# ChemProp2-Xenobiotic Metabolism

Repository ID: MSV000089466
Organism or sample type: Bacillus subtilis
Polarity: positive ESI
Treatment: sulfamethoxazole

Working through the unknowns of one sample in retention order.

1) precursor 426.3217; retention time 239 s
moz 74.0972, rel_int 147; moz 105.0702, rel_int 42, assignment C8H9+; moz 107.0854, rel_int 35; moz 119.0859, rel_int 39; moz 133.1012, rel_int 38; moz 147.1168, rel_int 38; moz 159.1160, rel_int 49; moz 173.1323, rel_int 44, assignment C13H17+; moz 199.1466, rel_int 33; moz 213.1636, rel_int 71, assignment C16H21+; moz 227.1809, rel_int 40; moz 241.1964, rel_int 47; moz 245.1525, rel_int 62; moz 255.2121, rel_int 37; moz 319.2404, rel_int 43; moz 337.2503, rel_int 63; moz 355.2631, rel_int 999, assignment C24H35O2+ (H9NO3 lost); moz 373.2721, rel_int 105
What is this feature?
Tentatively cholic acid, CC(CCC(=O)O)C1CCC2C3C(O)CC4CC(O)CCC4(C)C3CC(O)C12C (C24H40O5, [M+NH4]+). Estimated probability 0.61.
Ranked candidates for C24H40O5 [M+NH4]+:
- cholic acid, CC(CCC(=O)O)C1CCC2C3C(O)CC4CC(O)CCC4(C)C3CC(O)C12C: 0.61
- avicholic acid, CC(CCC(=O)O)C1C(O)CC2C3C(O)CC4CC(O)CCC4(C)C3CCC21C: 0.04
- not listed: 0.35

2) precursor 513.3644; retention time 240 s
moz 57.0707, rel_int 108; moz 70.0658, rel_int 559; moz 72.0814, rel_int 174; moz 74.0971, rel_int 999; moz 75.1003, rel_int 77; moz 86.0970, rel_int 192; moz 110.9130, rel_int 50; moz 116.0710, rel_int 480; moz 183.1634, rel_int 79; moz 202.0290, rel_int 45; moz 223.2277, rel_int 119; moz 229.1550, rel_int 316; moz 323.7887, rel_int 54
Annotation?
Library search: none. Formula: undetermined. Fragments with one fitting formula: 116.0710 C5H10NO2+, 86.0970 C5H12N+, 72.0814 C4H10N+. Possible markers: 86.0970 (leucine or isoleucine immonium).

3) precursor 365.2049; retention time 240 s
moz 80.9484, rel_int 67; moz 93.0707, rel_int 57, assignment C7H9+; moz 98.9318, rel_int 60; moz 110.0713, rel_int 86; moz 153.0527, rel_int 129, assignment C6H10NaO3+; moz 245.2359, rel_int 53; moz 252.1208, rel_int 222, assignment C11H19NNaO4+; moz 263.8770, rel_int 54; moz 266.1366, rel_int 416, assignment C12H21NNaO4+ (C5H9NO lost); moz 303.2994, rel_int 68; moz 303.3381, rel_int 180; moz 365.2054, rel_int 999, assignment precursor
Annotation?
Likely formula C17H30N2O5 ([M+Na]+, ion C17H30N2NaO5+). This scan alone may not settle the call. Estimated probability 0.78.

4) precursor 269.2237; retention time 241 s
moz 57.0706, rel_int 58, assignment C4H9+; moz 69.0704, rel_int 42, assignment C5H9+; moz 70.0658, rel_int 223, assignment C4H8N+; moz 81.0704, rel_int 45, assignment C6H9+; moz 83.0858, rel_int 34; moz 95.0860, rel_int 65, assignment C7H11+; moz 105.0703, rel_int 244, assignment C8H9+; moz 115.0869, rel_int 999, assignment C5H11N2O+; moz 129.0698, rel_int 54, assignment C10H9+; moz 130.1359, rel_int 31; moz 197.1345, rel_int 34; moz 201.1007, rel_int 33; moz 241.1692, rel_int 49; moz 251.2058, rel_int 47
What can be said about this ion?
Best ion formula, uncertain: C15H29N2O2+. Estimated probability 0.66.

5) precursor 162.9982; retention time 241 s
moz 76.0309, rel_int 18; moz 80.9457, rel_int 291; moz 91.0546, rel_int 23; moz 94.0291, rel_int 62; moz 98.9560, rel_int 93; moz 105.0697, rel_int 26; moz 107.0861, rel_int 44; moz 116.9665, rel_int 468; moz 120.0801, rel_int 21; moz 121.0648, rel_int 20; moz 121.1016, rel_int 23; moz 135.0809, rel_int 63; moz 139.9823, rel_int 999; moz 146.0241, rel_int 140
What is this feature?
Likely inorganic or metal-containing ion. Estimated probability 0.80.

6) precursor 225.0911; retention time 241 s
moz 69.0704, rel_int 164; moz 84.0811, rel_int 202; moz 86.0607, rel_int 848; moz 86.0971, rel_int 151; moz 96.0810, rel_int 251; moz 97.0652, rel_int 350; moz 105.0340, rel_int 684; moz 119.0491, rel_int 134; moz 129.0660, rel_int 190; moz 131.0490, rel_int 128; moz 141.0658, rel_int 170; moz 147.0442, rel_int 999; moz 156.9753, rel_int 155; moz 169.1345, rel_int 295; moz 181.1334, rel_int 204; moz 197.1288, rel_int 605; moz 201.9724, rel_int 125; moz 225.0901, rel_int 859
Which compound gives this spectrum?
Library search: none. Formula: undetermined. Precursor loses C6H6 to 147.0442. Fragments with one fitting formula: 131.0490 C9H7O+, 119.0491 C8H7O+, 96.0810 C6H10N+, 86.0971 C5H12N+, 86.0607 C4H8NO+, 84.0811 C5H10N+, 69.0704 C5H9+. Possible markers: 86.0971 (leucine or isoleucine immonium), 84.0811 (lysine or pipecolate immonium).

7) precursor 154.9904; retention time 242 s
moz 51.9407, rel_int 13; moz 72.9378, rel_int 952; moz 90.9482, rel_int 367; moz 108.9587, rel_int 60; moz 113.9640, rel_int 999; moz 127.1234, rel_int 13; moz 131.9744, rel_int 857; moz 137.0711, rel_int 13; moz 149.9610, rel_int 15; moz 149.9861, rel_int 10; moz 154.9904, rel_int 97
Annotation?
Likely inorganic or metal-containing ion. Estimated probability 0.80.

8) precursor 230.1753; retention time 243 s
moz 57.0706, rel_int 247, assignment C4H9+; moz 67.0547, rel_int 47, assignment C5H7+; moz 69.0702, rel_int 32; moz 71.0862, rel_int 426, assignment C5H11+; moz 76.0399, rel_int 999, assignment C2H6NO2+; moz 81.0706, rel_int 108, assignment C6H9+; moz 85.1018, rel_int 205, assignment C6H13+; moz 91.0545, rel_int 31; moz 95.0862, rel_int 152, assignment C7H11+; moz 124.0694, rel_int 20; moz 137.1325, rel_int 26; moz 155.1433, rel_int 142, assignment C10H19O+ (C2H5NO2 lost); moz 182.0990, rel_int 38; moz 184.1124, rel_int 33; moz 218.7838, rel_int 88
Best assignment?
[M+H]+ of C12H23NO3; a weak lead is Gly-C10:0, CCCCCCCCCC(=O)NCC(=O)O or something close to it. Estimated probability 0.62.
Ranked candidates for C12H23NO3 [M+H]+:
- Gly-C10:0, CCCCCCCCCC(=O)NCC(=O)O: 0.45
- not listed: 0.55

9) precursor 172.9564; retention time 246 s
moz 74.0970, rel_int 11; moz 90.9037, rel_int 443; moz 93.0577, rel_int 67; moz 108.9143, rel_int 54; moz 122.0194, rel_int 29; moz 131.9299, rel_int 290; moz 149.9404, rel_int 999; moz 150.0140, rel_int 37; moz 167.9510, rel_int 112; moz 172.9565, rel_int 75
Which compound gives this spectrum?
Likely inorganic or metal-containing ion. Estimated probability 0.80.

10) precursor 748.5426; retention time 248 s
moz 57.0343, rel_int 70, assignment C3H5O+; moz 59.0499, rel_int 999, assignment C3H7O+; moz 117.0913, rel_int 163, assignment C6H13O2+; moz 118.1387, rel_int 37; moz 175.1329, rel_int 59, assignment C9H19O3+; moz 303.3283, rel_int 84
What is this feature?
Likely formula C36H74O14 ([M+NH4]+, ion C36H78NO14+). Estimated probability 0.84.

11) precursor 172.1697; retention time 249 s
moz 57.0706, rel_int 99, assignment C4H9+ from *CCCC; moz 69.0706, rel_int 27, assignment C5H9+; moz 71.0497, rel_int 13, assignment C4H7O+; moz 71.0862, rel_int 37, assignment C5H11+ from *CCCCC; moz 74.0607, rel_int 74, assignment C3H8NO+ (C7H14 lost); moz 83.0862, rel_int 8; moz 85.1017, rel_int 15, assignment C6H13+ from *CCCCCC; moz 86.0605, rel_int 8; moz 88.0762, rel_int 291, assignment C4H10NO+ from *CCCC(N)=O; moz 90.9037, rel_int 32; moz 95.0860, rel_int 10; moz 100.0759, rel_int 12, assignment C5H10NO+ from *CCCCC(N)=O; moz 102.0917, rel_int 143, assignment C5H12NO+ from *CCCCC(N)=O; moz 116.1073, rel_int 33, assignment C6H14NO+ from *CCCCCC(N)=O; moz 130.1229, rel_int 8; moz 131.9299, rel_int 22; moz 149.9405, rel_int 69; moz 172.1696, rel_int 999, assignment precursor
What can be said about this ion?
Likely Decanamide, CCCCCCCCCC(N)=O (C10H21NO, [M+H]+). Estimated probability 0.73.
Ranked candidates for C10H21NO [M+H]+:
- Decanamide, CCCCCCCCCC(N)=O: 0.73
- not listed: 0.27

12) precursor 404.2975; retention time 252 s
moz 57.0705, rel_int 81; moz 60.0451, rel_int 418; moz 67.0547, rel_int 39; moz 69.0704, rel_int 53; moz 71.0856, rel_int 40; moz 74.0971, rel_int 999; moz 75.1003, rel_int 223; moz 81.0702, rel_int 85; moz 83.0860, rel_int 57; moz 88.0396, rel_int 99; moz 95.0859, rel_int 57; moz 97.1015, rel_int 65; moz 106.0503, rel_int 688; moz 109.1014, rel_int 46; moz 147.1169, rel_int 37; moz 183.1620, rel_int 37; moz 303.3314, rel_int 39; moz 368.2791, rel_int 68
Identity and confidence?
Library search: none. Formula: undetermined. Fragments with one fitting formula: 106.0503 C3H8NO3+, 97.1015 C7H13+, 95.0859 C7H11+, 88.0396 C3H6NO2+, 83.0860 C6H11+, 81.0702 C6H9+, 69.0704 C5H9+.

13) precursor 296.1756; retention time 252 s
moz 74.0969, rel_int 48, assignment C4H12N+; moz 95.0608, rel_int 280, assignment C5H7N2+; moz 109.0762, rel_int 31, assignment C6H9N2+; moz 123.0921, rel_int 22; moz 137.0715, rel_int 21; moz 141.0657, rel_int 28; moz 150.0789, rel_int 201, assignment C8H10N2O+•; moz 151.1232, rel_int 41, assignment C9H15N2+; moz 155.0604, rel_int 22; moz 161.1071, rel_int 49, assignment C10H13N2+; moz 164.0946, rel_int 29; moz 179.1180, rel_int 694, assignment C10H15N2O+; moz 183.0552, rel_int 48, assignment C11H7N2O+; moz 201.0667, rel_int 30; moz 229.0614, rel_int 106; moz 251.0898, rel_int 29; moz 267.1361, rel_int 61; moz 296.1757, rel_int 999, assignment precursor
Which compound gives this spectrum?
Likely formula C18H21N3O ([M+H]+, ion C18H22N3O+). Estimated probability 0.86.
Ranked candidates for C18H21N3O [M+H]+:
- CCC(C)c1nc(C)c(Cc2c[nH]c3ccccc23)[nH]c1=O (in silico): 0.13
- not listed: 0.87

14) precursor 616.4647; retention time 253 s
moz 57.0341, rel_int 109, assignment C3H5O+; moz 59.0499, rel_int 999, assignment C3H7O+; moz 89.9074, rel_int 45; moz 117.0914, rel_int 242, assignment C6H13O2+; moz 337.2521, rel_int 50
What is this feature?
Likely PPG (10), CC(O)COC(C)COC(C)COC(C)COC(C)COC(C)COC(C)COC(C)COC(C)COC(C)CO (C30H62O11, [M+NH4]+). Class: Organooxygen compounds. Estimated probability 0.80.
Ranked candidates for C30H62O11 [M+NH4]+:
- PPG (10), CC(O)COC(C)COC(C)COC(C)COC(C)COC(C)COC(C)COC(C)COC(C)COC(C)CO: 0.80
- CC(O)COC(C)COC(C)COC(C)COC(C)COCC(C)OCC(C)OCC(C)OCC(C)OCC(C)O: 0.06
- not listed: 0.14

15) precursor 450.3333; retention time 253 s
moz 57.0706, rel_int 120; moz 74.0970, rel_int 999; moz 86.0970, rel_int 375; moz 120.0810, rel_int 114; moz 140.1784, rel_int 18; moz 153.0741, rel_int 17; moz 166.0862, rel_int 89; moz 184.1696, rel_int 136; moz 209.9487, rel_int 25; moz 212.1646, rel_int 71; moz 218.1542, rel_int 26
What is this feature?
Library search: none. Tentative formulas, best first: C25H44N3O4+ (80% of fragment height); C23H49NO5P+ (80% of fragment height). If right, neutral C25H43N3O4, [M+H]+. If C25H44N3O4+: fragment formulas: 212.1646 C12H22NO2+, 184.1696 C11H22NO+, 166.0862 C9H12NO2+, 120.0810 C8H10N+, 86.0970 C5H12N+, 74.0970 C4H12N+, 57.0706 C4H9+.

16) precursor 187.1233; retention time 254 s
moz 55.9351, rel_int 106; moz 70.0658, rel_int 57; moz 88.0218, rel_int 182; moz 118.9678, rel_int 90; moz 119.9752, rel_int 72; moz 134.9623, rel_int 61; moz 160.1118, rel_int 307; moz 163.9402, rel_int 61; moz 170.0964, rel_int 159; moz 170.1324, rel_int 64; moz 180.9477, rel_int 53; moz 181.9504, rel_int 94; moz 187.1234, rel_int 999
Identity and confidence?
Best ion formula, uncertain: C12H15N2+.

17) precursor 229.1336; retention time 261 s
moz 56.9652, rel_int 19; moz 70.0656, rel_int 74, assignment C4H8N+; moz 125.0710, rel_int 35, assignment C6H9N2O+; moz 145.0763, rel_int 33, assignment C9H9N2+ (C5H8O lost); moz 152.9261, rel_int 21; moz 169.0767, rel_int 58, assignment C11H9N2+ (C3H8O lost); moz 171.0912, rel_int 22, assignment C11H11N2+ (C3H6O lost); moz 181.0971, rel_int 406; moz 197.0833, rel_int 39; moz 199.0882, rel_int 28; moz 200.0943, rel_int 84, assignment C12H12N2O+•; moz 201.0659, rel_int 29; moz 201.1026, rel_int 89, assignment C12H13N2O+ (C2H4 lost); moz 206.0889, rel_int 34; moz 211.1237, rel_int 142, assignment C14H15N2+ (H2O lost); moz 213.1007, rel_int 22; moz 229.1338, rel_int 999, assignment precursor
What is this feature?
Best ion formula, uncertain: C14H17N2O+. Estimated probability 0.64.

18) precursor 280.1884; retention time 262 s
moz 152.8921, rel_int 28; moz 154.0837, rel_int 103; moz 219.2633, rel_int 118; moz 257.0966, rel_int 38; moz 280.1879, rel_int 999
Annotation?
Best ion formula, uncertain: C14H27NNaO3+.

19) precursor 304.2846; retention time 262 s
moz 56.0502, rel_int 398, assignment C3H6N+; moz 57.0706, rel_int 469, assignment C4H9+; moz 58.0658, rel_int 352, assignment C3H8N+; moz 60.0452, rel_int 72, assignment C2H6NO+; moz 68.0500, rel_int 28; moz 71.0862, rel_int 374, assignment C5H11+; moz 74.0607, rel_int 558, assignment C3H8NO+; moz 85.1017, rel_int 186, assignment C6H13+; moz 86.0606, rel_int 93, assignment C4H8NO+; moz 88.0762, rel_int 18; moz 104.0708, rel_int 31; moz 118.0865, rel_int 122, assignment C5H12NO2+; moz 122.0814, rel_int 999, assignment C4H12NO3+; moz 256.2632, rel_int 73, assignment C16H34NO+ (CH4O2 lost); moz 304.2845, rel_int 817, assignment precursor
Annotation?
[M+H]+ of C17H37NO3; a weak lead is N,N-bis(2-hydroxyethyl)tridecan-1-amine oxide, CCCCCCCCCCCCC[N+]([O-])(CCO)CCO or something close to it. Estimated probability 0.52.
Ranked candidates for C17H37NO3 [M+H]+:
- N,N-bis(2-hydroxyethyl)tridecan-1-amine oxide, CCCCCCCCCCCCC[N+]([O-])(CCO)CCO: 0.52
- CCCCCCCCCCCC(C)[N+]([O-])(CCO)CCO (in silico): 0.03
- not listed: 0.45

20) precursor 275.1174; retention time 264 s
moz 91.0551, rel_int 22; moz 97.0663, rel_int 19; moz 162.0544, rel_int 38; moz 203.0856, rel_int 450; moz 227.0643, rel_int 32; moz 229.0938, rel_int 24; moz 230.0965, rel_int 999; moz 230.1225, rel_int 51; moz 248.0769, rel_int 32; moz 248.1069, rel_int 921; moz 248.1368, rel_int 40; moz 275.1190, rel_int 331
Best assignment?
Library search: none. Tentative formulas, best first: C10H19N4O3S+ (70% of fragment height); C18H15N2O+ (65% of fragment height). If right, neutral C10H18N4O3S, [M+H]+. If C10H19N4O3S+: fragment formulas: 248.1069 C9H18N3O3S+, 230.0965 C9H16N3O2S+, 203.0856 C8H15N2O2S+. Precursor loses HCN to 248.1069, CH3NO to 230.0965.

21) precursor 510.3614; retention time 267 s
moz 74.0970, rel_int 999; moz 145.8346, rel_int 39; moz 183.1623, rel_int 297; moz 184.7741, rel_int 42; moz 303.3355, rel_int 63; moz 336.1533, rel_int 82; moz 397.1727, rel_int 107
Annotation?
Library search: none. Tentative formulas, best first: C29H52NO4S+ (55% of fragment height). Fragments with one fitting formula: 74.0970 C4H12N+.

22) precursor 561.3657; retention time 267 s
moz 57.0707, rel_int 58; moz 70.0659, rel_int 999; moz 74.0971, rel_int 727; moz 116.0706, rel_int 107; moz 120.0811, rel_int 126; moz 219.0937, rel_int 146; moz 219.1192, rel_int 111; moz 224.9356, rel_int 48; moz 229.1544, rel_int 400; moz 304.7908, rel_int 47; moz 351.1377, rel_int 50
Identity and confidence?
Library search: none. Formula: undetermined. Fragments with one fitting formula: 120.0811 C8H10N+, 116.0706 C5H10NO2+.

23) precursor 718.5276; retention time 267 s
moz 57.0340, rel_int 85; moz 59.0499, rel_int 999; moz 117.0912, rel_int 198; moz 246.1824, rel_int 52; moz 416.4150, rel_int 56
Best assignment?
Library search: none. Formula: undetermined. Fragments with one fitting formula: 117.0912 C6H13O2+, 57.0340 C3H5O+.

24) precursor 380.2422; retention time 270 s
moz 57.0706, rel_int 108, assignment C4H9+; moz 61.0014, rel_int 18; moz 61.9096, rel_int 19; moz 74.0607, rel_int 34; moz 74.0971, rel_int 999, assignment C4H12N+; moz 80.9483, rel_int 24; moz 109.1009, rel_int 19; moz 120.0658, rel_int 37; moz 128.0323, rel_int 152, assignment C3H7NNaO3+; moz 132.8743, rel_int 20; moz 218.7807, rel_int 67; moz 218.8066, rel_int 27; moz 275.1990, rel_int 75, assignment C16H28NaO2+; moz 293.2082, rel_int 52; moz 303.3339, rel_int 27; moz 318.2415, rel_int 29; moz 362.2301, rel_int 146, assignment C19H33NNaO4+ (H2O lost); moz 380.2410, rel_int 477, assignment precursor
Identity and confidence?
Likely formula C19H35NO5 ([M+Na]+, ion C19H35NNaO5+). Estimated probability 0.71.
Ranked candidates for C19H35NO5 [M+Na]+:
- CCCCCCCCCCCCCC(=O)CC(=O)NC(CO)C(=O)O (in silico): 0.09
- CCCCCCCC(=O)CCCCCCCC(=O)NC(CO)C(=O)O (in silico): 0.05
- N-(2,3-dihydroxypropanoyl)-N-octanoyloctanamide, CCCCCCCC(=O)N(C(=O)CCCCCCC)C(=O)C(O)CO: 0.03
- not listed: 0.83

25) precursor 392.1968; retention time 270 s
moz 74.0969, rel_int 148, assignment C4H12N+; moz 86.0967, rel_int 117, assignment C5H12N+; moz 91.0546, rel_int 88, assignment C7H7+; moz 115.0542, rel_int 62, assignment C9H7+; moz 118.0655, rel_int 68, assignment C8H8N+; moz 120.0812, rel_int 109, assignment C8H10N+; moz 130.0655, rel_int 267, assignment C9H8N+; moz 146.0597, rel_int 66, assignment C9H8NO+; moz 188.0711, rel_int 89, assignment C11H10NO2+; moz 222.7980, rel_int 79; moz 232.1122, rel_int 999, assignment C17H14N+; moz 235.1217, rel_int 135, assignment C13H17NO3+•; moz 244.1122, rel_int 100, assignment C18H14N+; moz 259.1234, rel_int 445, assignment C18H15N2+; moz 260.1077, rel_int 408, assignment C18H14NO+; moz 305.1289, rel_int 714, assignment C19H17N2O2+ (C4H9NO lost); moz 319.1794, rel_int 87; moz 374.9550, rel_int 56
Identity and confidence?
Likely formula C23H25N3O3 ([M+H]+, ion C23H26N3O3+). Estimated probability 0.80.
